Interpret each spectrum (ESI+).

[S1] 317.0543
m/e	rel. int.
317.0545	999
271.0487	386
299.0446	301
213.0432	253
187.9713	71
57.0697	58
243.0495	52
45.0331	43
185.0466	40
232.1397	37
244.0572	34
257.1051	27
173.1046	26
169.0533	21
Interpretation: Neutral losses: H2O to 299.0446, CH2O2 to 271.0487. Formula candidates: C10H13N4O6S+ 0.53. The first would be C10H12N4O6S as [M+H]+. Assuming C10H13N4O6S+: peaks explained: 299.0446 C10H11N4O5S+, 271.0487 C9H11N4O4S+, 244.0572 C8H10N3O6+, 57.0697 C4H9+, 45.0331 C2H5O+. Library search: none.

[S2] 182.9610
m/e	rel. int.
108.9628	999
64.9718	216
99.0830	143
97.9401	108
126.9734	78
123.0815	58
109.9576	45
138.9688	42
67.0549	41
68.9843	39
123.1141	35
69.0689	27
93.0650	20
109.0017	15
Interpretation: Likely inorganic or metal-containing ion.

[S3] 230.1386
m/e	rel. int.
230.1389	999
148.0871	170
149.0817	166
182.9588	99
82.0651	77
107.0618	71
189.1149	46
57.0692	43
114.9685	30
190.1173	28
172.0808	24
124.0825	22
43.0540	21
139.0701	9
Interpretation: Best ion formula, uncertain: C12H16N5+. This spectrum alone may not be enough to confirm it.
Candidates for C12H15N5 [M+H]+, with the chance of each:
- Cc1cc(Nc2cc(C)nc(C)n2)nc(C)n1: 0.13
- Cc1cc(C)nc(Nc2nc(C)cc(C)n2)n1: 0.12
- not listed: 0.75
Peaks:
- 43.0540 C3H7+
- 57.0692 C4H9+
- 82.0651 C5H8N+
- 107.0618 C6H7N2+
- 148.0871 C8H10N3+ (loss of C4H6N2)
- 149.0817 C7H9N4+ (loss of C5H7N)
- 189.1149 C10H13N4+ (loss of C2H3N)
- 230.1389 C12H16N5+ precursor

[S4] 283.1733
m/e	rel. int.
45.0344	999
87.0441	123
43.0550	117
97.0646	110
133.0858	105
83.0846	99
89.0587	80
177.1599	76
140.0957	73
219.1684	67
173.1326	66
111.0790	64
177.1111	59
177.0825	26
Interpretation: [M+H]+ of C12H26O7, probably Hexaethylene glycol, OCCOCCOCCOCCOCCOCCO. Class: Organooxygen compounds. A better scan would help confirm this.
Candidates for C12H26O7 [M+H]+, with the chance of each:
- Hexaethylene glycol, OCCOCCOCCOCCOCCOCCO: 0.89
- not listed: 0.11
Peaks:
- 43.0550 C3H7+
- 45.0344 C2H5O+
- 83.0846 C6H11+
- 87.0441 C4H7O2+
- 89.0587 C4H9O2+ (*CCOCCO)
- 97.0646 C6H9O+
- 111.0790 C7H11O+
- 133.0858 C6H13O3+ (*CCOCCOCCO)
- 177.1111 C8H17O4+ (*CCOCCOCCOCCO)

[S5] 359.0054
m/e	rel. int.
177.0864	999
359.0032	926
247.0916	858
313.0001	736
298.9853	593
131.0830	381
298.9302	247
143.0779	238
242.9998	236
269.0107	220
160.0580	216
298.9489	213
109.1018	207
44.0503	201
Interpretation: Neutral losses: CH2O2 to 313.0001, C2H4O2 to 298.9853. Small ions: 109.1018 C8H13+, 44.0503 C2H6N+. No confident formula. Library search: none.

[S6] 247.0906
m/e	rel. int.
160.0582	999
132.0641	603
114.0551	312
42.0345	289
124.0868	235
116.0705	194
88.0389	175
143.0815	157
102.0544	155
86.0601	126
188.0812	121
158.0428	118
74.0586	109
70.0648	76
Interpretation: Ion formula C9H15N2O6+; adduct and structure open. Class: Carboxylic acids and derivatives.
Candidates, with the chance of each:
- O=C(O)CN(CO)CCN(CC(=O)O)CC(=O)O as [M+H-H2O]+: 0.17
- C=[N+](CCN(CC(=O)O)CC(=O)O)CC(=O)O as [M]+: 0.06
- not listed: 0.77
Peaks:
- 42.0345 C2H4N+
- 70.0648 C4H8N+
- 74.0586 C3H8NO+
- 86.0601 C4H8NO+
- 88.0389 C3H6NO2+
- 102.0544 C4H8NO2+
- 114.0551 C5H8NO2+
- 116.0705 C5H10NO2+
- 132.0641 C5H10NO3+
- 143.0815 C6H11N2O2+

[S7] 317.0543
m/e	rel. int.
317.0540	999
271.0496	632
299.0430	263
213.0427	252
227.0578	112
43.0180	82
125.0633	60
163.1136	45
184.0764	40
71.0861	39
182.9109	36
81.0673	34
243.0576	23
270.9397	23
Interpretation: Neutral losses: H2O to 299.0430, CH2O2 to 271.0496. Small ions: 71.0861 C5H11+, 43.0180 C2H3O+. No confident formula. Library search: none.

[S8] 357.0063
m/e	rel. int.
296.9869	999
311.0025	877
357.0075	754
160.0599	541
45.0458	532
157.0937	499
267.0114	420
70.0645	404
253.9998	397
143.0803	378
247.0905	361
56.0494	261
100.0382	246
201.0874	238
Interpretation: Neutral losses: CH2O2 to 311.0025, C2H4O2 to 296.9869. Small ions: 70.0645 C4H8N+, 56.0494 C3H6N+. Possible markers: 70.0645 (proline immonium). No confident formula. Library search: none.

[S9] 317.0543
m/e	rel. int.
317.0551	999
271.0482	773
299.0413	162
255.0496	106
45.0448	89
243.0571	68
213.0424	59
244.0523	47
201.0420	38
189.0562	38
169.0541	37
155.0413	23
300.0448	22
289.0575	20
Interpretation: Neutral losses: CH2O2 to 271.0482. Formula candidates: C10H13N4O6S+ 0.55; C12H14ClN2O6+ 0.09. The first would be C10H12N4O6S as [M+H]+. Assuming C10H13N4O6S+: peaks explained: 299.0413 C10H11N4O5S+, 271.0482 C9H11N4O4S+. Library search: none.

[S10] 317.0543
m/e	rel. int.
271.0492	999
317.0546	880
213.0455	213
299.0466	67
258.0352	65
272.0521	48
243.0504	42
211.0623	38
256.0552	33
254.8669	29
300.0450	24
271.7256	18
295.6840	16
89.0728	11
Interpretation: Neutral losses: CH2O2 to 271.0492. Formula candidates: C16H8F3N2O2+ 0.80. The first would be C16H7F3N2O2 as [M+H]+. Assuming C16H8F3N2O2+: fragments: 271.0492 C15H6F3N2+, 258.0352 C14H6F2NO2+. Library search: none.

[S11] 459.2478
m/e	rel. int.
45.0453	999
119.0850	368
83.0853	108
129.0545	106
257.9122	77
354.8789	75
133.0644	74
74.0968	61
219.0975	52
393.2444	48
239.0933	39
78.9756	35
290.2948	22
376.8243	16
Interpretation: Small ions: 83.0853 C6H11+, 74.0968 C4H12N+. No confident formula. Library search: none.

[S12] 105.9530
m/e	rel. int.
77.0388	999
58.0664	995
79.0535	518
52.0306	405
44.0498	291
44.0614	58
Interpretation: No confident formula. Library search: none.

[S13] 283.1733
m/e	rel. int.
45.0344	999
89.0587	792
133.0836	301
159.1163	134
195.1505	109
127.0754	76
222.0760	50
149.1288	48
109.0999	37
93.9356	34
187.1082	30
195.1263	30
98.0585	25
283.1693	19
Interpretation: Small ions: 89.0587 C4H9O2+, 45.0344 C2H5O+. Possible markers: 89.0587 (polyethylene glycol unit). No confident formula. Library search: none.

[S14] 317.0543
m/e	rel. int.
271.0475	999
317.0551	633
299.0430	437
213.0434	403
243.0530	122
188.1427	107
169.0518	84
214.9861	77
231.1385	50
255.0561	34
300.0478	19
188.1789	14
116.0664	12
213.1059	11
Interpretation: Neutral losses: H2O to 299.0430, CH2O2 to 271.0475, C2H2O3 to 243.0530. Formula candidates: C10H13N4O6S+ 0.49; C12H14ClN2O6+ 0.12. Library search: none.

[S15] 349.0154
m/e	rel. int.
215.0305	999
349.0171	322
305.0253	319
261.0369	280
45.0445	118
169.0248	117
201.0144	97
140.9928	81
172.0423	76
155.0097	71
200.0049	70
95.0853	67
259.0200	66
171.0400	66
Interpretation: Neutral losses: CO2 to 305.0253. Formula candidates: C11H13N2O7S2+ 0.19. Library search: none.

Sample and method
Organism: Homo sapiens
Instrument: 6545 Q-TOF LC/MS
Study: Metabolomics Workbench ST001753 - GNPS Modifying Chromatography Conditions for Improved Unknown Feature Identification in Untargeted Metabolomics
Tags: GNPS
